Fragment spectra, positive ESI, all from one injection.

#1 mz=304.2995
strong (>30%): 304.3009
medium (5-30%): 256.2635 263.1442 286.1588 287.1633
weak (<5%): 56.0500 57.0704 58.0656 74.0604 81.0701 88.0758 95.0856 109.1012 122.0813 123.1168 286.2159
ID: Ion formula C21H38N+; adduct and structure open. This scan alone may not settle the call. tR 3.8 min.

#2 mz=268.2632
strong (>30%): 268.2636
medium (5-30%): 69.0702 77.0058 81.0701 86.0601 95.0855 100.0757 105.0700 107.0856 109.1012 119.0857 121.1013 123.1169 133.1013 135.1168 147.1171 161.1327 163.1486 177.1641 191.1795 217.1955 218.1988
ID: Fragments with one fitting formula: 123.1169 C9H15+, 109.1012 C8H13+, 95.0855 C7H11+, 86.0601 C4H8NO+, 81.0701 C6H9+, 69.0702 C5H9+. Ranked ion formulas (unconfirmed): C17H34NO+ (70% of fragment height). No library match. tR 3.8 min.

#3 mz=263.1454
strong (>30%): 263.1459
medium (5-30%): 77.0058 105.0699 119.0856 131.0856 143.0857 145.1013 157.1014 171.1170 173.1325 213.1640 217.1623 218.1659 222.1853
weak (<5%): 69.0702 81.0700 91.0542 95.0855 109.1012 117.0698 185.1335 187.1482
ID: Fragments with one fitting formula: 173.1325 C13H17+, 171.1170 C13H15+, 157.1014 C12H13+, 145.1013 C11H13+, 143.0857 C11H11+, 131.0856 C10H11+, 119.0856 C9H11+, 105.0699 C8H9+. Formula: undetermined. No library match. tR 3.6 min.

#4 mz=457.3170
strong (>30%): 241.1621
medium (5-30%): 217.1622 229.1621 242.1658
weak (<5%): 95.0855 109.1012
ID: Best ion formula, uncertain: C26H49O2S2+. This ion alone may not settle the call. tR 3.7 min.

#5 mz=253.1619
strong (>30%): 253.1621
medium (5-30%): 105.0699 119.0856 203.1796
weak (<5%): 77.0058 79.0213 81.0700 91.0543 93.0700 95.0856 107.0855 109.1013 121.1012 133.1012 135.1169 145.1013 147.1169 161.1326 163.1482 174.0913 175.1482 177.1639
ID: Peaks explained: 203.1796 C15H23+, 105.0699 C8H9+. Best ion formula, uncertain: C15H25OS+. tR 3.8 min.

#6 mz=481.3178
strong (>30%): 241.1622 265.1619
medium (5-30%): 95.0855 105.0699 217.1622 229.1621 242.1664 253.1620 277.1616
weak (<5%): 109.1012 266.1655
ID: Possibly a dimer of the ion at 241.1622. Fragments with one fitting formula: 105.0699 C8H9+, 95.0855 C7H11+. Formula: undetermined. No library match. tR 3.7 min.

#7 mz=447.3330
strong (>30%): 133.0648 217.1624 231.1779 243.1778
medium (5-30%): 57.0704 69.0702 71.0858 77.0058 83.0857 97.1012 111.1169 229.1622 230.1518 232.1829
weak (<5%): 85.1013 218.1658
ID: Fragments with one fitting formula: 111.1169 C8H15+, 97.1012 C7H13+, 83.0857 C6H11+, 71.0858 C5H11+, 69.0702 C5H9+, 57.0704 C4H9+. Ranked ion formulas (unconfirmed): C25H51O2S2+ (93% of fragment height). Top candidate: [M+H]+ of C25H50O2S2. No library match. tR 3.8 min.

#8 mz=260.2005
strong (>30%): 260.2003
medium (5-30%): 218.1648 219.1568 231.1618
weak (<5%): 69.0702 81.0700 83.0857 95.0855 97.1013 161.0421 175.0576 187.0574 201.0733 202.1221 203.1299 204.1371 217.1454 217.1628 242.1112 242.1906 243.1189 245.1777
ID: Mass differences fit H2O to 242.1906, C4H8 to 204.1371. Likely formula C17H25NO ([M+H]+, ion C17H26NO+). tR 3.7 min.

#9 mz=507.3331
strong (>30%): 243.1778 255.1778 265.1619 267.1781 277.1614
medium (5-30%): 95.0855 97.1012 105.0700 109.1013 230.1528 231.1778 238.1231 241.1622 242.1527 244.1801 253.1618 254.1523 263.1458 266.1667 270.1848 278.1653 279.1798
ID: Fragments with one fitting formula: 109.1013 C8H13+, 105.0700 C8H9+, 97.1012 C7H13+, 95.0855 C7H11+. Formula: undetermined. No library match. tR 3.8 min.

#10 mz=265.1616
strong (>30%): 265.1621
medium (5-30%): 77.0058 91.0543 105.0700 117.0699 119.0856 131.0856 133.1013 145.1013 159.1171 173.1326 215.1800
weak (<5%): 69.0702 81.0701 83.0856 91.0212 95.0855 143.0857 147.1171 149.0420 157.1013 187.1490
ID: Fragment formulas: 145.1013 C11H13+, 119.0856 C9H11+, 105.0700 C8H9+. Best ion formula, uncertain: C16H25OS+. tR 3.8 min.

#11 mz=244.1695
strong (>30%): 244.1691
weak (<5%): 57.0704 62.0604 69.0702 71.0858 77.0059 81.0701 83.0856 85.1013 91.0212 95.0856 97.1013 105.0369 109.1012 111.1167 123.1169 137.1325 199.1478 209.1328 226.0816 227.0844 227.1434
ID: Mass differences fit NH3 to 227.1434, H2O + NH3 to 209.1328, CH3NO to 199.1478. Fragments: 123.1169 C9H15+, 109.1012 C8H13+, 95.0856 C7H11+, 62.0604 C2H8NO+. Best ion formula, uncertain: C16H22NO+. tR 3.7 min.

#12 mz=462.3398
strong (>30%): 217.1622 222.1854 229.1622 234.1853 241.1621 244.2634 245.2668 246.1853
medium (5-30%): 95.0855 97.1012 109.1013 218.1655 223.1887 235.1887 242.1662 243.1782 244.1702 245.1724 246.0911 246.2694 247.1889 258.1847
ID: Fragments: 241.1621 C14H25OS+, 222.1854 C14H24NO+. Best ion formula, uncertain: C28H48NO2S+. tR 3.7 min.

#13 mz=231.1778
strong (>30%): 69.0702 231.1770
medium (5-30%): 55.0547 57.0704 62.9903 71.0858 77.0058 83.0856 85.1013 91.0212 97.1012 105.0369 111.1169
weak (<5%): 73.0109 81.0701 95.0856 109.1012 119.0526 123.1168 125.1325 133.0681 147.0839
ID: Likely formula C13H26OS ([M+H]+, ion C13H27OS+). tR 3.8 min.
Structure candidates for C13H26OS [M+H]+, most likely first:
  1-sulfinyltridecane, CCCCCCCCCCCCC=S=O (11%)
  other (89%)

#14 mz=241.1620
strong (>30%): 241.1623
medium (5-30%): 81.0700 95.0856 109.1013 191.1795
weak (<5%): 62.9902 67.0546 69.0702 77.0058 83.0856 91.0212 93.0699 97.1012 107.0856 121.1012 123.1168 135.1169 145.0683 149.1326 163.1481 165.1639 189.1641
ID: Likely formula C14H24OS ([M+H]+, ion C14H25OS+). tR 3.7 min.

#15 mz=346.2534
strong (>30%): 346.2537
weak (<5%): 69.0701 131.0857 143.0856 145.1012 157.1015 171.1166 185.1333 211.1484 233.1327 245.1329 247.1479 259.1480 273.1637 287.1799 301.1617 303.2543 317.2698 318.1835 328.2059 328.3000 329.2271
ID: Mass differences fit NH3 to 329.2271, C3H9N to 287.1799. Fragments: 329.2271 C25H29+, 287.1799 C22H23+, 273.1637 C21H21+, 259.1480 C20H19+, 247.1479 C19H19+, 233.1327 C18H17+. Best ion formula, uncertain: C25H32N+. tR 3.8 min.

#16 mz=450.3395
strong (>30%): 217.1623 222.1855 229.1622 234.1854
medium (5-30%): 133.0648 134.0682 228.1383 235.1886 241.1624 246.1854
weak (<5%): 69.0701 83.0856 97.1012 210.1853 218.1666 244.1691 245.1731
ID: Ranked ion formulas (unconfirmed): C27H48NO2S+ (87% of fragment height). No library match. tR 3.6 min.

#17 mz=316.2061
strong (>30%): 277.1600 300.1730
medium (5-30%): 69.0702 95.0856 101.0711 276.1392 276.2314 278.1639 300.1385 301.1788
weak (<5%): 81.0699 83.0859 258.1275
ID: Fragments with one fitting formula: 101.0711 C4H9N2O+, 95.0856 C7H11+, 69.0702 C5H9+. Ranked ion formulas (unconfirmed): C15H30N3O2S+ (67% of fragment height). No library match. tR 3.8 min.

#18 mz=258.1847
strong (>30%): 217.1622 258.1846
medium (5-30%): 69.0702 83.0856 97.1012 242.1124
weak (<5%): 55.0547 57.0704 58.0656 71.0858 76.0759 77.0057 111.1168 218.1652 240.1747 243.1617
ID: Fragments: 97.1012 C7H13+, 83.0856 C6H11+, 69.0702 C5H9+, 58.0656 C3H8N+. Best ion formula, uncertain: C17H24NO+. tR 3.7 min.

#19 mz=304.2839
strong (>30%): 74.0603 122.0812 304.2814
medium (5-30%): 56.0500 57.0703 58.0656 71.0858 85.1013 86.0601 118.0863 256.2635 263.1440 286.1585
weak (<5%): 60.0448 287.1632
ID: Ranked ion formulas (unconfirmed): C17H38NO3+ (79% of fragment height). Under C17H38NO3+: fragment formulas: 122.0812 C4H12NO3+, 74.0603 C3H8NO+, 71.0858 C5H11+, 58.0656 C3H8N+, 57.0703 C4H9+, 56.0500 C3H6N+. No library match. tR 3.7 min.

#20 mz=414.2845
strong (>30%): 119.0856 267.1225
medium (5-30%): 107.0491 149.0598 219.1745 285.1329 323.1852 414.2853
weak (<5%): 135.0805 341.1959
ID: Tentatively CC(C)(C)c1cc(CCC(=O)OCC(CO)(CO)CO)cc(C(C)(C)C)c1O (C22H36O6, [M+NH4]+). tR 3.7 min.
Structure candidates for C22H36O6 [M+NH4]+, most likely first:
  CC(C)(C)c1cc(CCC(=O)OCC(CO)(CO)CO)cc(C(C)(C)C)c1O (64%)
  other (36%)

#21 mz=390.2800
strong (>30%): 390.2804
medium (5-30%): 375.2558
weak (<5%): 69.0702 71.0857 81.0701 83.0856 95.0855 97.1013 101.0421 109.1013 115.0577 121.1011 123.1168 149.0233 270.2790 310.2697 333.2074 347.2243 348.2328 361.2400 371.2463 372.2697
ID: Mass differences fit H2O to 372.2697, C3H6 to 348.2328. Fragments with one fitting formula: 123.1168 C9H15+, 109.1013 C8H13+, 97.1013 C7H13+, 95.0855 C7H11+, 83.0856 C6H11+, 81.0701 C6H9+, 71.0857 C5H11+, 69.0702 C5H9+. Formula: undetermined. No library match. tR 3.8 min.

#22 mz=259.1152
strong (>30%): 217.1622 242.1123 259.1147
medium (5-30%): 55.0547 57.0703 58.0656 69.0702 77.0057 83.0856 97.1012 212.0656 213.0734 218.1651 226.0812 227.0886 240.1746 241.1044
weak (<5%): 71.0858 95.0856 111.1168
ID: Best ion formula, uncertain: C10H20NaO6+. This ion alone may not settle the call. tR 3.7 min.

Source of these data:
Source given for the study: environmental samples
MS platform: Q Exactive
Preparation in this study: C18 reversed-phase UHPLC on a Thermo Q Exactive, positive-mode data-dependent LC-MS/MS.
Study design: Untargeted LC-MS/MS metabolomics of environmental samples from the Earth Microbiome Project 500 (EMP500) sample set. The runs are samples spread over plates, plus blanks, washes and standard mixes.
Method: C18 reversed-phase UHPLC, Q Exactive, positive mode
Data set: EMP 500 Metabolomics
Tags: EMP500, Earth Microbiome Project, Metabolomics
